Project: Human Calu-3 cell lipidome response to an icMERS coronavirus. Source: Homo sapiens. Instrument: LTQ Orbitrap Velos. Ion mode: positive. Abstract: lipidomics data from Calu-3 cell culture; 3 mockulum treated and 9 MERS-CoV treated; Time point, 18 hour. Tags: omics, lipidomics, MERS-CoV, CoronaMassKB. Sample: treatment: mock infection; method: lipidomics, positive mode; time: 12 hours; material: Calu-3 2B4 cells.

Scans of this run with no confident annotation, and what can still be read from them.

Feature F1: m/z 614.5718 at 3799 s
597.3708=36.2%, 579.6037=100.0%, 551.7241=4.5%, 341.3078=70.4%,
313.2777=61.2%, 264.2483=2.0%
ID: Ion formula probably C37H76NO5+. This scan alone may not settle the call.

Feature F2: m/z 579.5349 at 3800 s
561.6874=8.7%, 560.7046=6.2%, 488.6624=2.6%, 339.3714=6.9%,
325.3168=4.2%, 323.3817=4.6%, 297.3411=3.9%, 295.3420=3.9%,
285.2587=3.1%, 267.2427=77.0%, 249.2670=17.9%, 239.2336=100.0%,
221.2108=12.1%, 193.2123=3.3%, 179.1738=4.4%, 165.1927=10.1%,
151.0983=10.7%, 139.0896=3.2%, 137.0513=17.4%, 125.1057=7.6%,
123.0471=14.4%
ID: Ion formula probably C37H71O4+. This scan alone may not settle the call.

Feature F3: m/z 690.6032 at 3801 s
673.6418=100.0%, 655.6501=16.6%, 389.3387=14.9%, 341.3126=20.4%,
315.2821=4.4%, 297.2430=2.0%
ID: The ion is C43H80NO5+. This scan alone may not settle the call. Much of the strong signal is not assigned to this ion.

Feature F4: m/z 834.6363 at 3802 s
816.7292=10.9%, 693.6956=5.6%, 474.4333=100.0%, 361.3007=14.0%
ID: The ion is C49H89NO7P+. This scan alone may not settle the call.

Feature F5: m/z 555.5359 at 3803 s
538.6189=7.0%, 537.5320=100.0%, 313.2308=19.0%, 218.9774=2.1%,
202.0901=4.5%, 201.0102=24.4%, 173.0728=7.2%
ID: Ion formula probably C35H71O4+. This scan alone may not settle the call.

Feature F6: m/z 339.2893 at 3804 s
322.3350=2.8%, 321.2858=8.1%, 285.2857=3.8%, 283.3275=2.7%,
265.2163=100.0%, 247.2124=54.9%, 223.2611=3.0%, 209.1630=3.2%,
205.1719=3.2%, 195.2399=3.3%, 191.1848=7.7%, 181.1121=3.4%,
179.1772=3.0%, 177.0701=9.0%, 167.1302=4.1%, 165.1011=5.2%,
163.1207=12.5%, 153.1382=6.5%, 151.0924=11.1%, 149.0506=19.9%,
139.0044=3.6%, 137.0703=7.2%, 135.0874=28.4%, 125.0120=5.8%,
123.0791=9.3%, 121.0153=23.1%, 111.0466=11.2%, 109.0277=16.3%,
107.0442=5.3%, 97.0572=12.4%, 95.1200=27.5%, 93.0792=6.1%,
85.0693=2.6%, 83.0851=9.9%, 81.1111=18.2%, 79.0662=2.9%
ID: Ion formula probably C21H39O3+. Much of the strong signal is not assigned to this ion.

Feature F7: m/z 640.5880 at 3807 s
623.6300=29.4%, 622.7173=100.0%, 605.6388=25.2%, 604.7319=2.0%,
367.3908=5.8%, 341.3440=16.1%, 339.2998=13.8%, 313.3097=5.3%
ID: Reads as inorganic or metal-containing ion.

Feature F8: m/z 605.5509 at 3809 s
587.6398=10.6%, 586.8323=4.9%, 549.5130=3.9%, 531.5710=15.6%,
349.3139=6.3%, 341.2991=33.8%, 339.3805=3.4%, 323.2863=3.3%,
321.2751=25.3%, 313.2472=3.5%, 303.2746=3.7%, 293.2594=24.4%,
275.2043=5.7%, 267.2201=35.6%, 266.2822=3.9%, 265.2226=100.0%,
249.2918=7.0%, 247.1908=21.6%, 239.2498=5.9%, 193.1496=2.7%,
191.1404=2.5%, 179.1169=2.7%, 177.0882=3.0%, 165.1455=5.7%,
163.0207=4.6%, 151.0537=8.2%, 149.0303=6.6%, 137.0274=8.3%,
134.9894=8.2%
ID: The ion is C39H73O4+. This scan alone may not settle the call.
